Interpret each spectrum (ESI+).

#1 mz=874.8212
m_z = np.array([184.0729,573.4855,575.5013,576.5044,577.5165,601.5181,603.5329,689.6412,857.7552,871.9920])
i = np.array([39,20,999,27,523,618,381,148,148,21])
annotation = ["","","C37H67O4+","","C37H69O4+","","C39H71O4+","C45H85O4+","",""]
Call: Tentative composition C56H108NO5+. This ion alone may not settle the call. It comes off at 11.0 min.

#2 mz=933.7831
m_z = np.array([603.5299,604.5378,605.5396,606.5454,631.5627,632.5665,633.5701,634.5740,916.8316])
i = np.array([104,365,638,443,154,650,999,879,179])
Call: Ion formula C59H106NaO6+; adduct and structure open. This ion alone may not settle the call. It comes off at 10.8 min.

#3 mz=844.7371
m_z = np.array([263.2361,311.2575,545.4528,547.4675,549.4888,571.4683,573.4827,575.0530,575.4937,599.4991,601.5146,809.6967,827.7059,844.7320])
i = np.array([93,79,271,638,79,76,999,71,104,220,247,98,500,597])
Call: Ion formula C53H98NO6+; adduct and structure open. It comes off at 9.9 min.

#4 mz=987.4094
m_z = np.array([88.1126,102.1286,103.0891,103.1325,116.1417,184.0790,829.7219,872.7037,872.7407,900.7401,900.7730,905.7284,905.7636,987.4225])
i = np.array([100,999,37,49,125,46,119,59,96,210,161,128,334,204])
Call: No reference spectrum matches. No formula scored well. Small ions: 102.1286 C6H16N+, 88.1126 C5H14N+. It comes off at 10.5 min.

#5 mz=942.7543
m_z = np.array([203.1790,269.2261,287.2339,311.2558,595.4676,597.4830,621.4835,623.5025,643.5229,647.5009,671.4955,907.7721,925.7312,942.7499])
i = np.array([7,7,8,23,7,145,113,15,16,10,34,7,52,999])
annotation = ["C15H23+","C20H29+","","","","","C41H65O4+","C41H67O4+","","C43H67O4+","C44H65NO4+•","","C61H97O6+ (NH3 lost)","C61H100NO6+ (precursor)"]
Call: Ion formula C61H100NO6+; adduct and structure open. Class: Glycerolipids. It comes off at 9.8 min.

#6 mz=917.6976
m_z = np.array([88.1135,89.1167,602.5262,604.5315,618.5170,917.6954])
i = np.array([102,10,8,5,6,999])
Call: Tentative composition C57H98KO6+. This ion alone may not settle the call. It comes off at 10.1 min.

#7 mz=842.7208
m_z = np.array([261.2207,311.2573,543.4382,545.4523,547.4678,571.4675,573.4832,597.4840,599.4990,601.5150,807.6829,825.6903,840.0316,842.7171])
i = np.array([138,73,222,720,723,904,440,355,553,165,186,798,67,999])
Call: Ion formula C53H96NO6+; adduct and structure open. It comes off at 9.7 min.

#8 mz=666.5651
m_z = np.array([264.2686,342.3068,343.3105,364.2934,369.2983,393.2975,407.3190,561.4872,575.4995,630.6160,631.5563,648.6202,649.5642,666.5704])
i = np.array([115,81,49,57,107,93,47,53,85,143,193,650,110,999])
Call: Tentative composition C40H76NO6+. The call may need more than this one scan. It comes off at 8.3 min.

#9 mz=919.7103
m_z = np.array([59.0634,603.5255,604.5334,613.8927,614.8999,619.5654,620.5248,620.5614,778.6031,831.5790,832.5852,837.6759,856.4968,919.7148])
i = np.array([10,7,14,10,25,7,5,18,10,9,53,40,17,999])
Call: Tentative composition C57H100KO6+. This ion alone may not settle the call. It comes off at 12.2 min.

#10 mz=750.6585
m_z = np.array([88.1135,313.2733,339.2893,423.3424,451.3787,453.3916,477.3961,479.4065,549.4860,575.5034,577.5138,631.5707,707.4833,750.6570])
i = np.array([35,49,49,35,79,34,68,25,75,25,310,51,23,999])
annotation = ["","C19H37O3+","C21H39O3+","","C28H51O4+","C28H53O4+","C30H53O4+","C30H55O4+","C35H65O4+","C37H67O4+","","","","C46H88NO6+ (precursor)"]
Call: Ion formula C46H88NO6+; adduct and structure open. Class: Glycerolipids. It comes off at 9.5 min.

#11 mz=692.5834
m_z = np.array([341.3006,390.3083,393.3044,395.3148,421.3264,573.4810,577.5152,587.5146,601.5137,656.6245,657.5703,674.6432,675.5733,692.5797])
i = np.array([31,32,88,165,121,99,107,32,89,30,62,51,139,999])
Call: Ion formula C42H78NO6+; adduct and structure open. This scan alone may not settle the call. It comes off at 8.4 min.

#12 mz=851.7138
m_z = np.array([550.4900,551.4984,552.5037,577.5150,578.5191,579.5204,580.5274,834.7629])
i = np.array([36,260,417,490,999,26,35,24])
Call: Tentative composition C53H96NaO6+. This ion alone may not settle the call. It comes off at 11.2 min.

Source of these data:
Source: Mus musculus
Material: sciatic nerve
Treatment: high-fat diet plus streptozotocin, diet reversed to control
Strain: C57BL/6
Time: 24 weeks of age
Dataset: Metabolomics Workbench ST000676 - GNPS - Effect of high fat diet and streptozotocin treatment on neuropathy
